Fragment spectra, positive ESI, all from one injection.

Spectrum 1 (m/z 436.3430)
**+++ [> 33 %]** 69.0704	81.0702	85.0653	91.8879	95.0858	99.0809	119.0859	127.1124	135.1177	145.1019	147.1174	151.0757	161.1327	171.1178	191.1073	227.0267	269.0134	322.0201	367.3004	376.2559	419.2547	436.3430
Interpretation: Tentatively Maxacalcitol, C=C1C(=CC=C2CCCC3(C)C2CCC3C(C)OCCC(C)(C)O)CC(O)CC1O (C26H42O4, [M+NH4]+). RT 298 s.
Structure candidates for C26H42O4 [M+NH4]+, most likely first: Maxacalcitol, C=C1C(=CC=C2CCCC3(C)C2CCC3C(C)OCCC(C)(C)O)CC(O)CC1O (0.56); C=C1C(=CC=C2CCCC3(C)C2CCC3C(C)COCC(C)(C)O)CC(O)CC1O (0.04); not listed (0.40)

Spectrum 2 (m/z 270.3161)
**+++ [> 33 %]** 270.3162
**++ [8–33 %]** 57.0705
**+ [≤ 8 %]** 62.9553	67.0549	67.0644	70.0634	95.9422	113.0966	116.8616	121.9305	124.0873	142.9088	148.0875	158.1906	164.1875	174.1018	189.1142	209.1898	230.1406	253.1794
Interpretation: The ion is C18H40N+. RT 312 s.

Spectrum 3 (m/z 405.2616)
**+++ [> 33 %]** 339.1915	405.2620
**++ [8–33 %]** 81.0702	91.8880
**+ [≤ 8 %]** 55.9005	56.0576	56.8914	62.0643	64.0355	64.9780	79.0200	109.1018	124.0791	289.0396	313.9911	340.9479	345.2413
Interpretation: Ion formula probably C22H38NaO5+. Another ion of the same compound would help confirm this. RT 331 s.

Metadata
Source: Homo sapiens
Instrument: Q Exactive
Sample metadata: treatment: omnivore diet; extract: methanol-water (1:1); method: Q Exactive, C18 reverse phase, positive mode; material: feces; material form: aqueous
Project: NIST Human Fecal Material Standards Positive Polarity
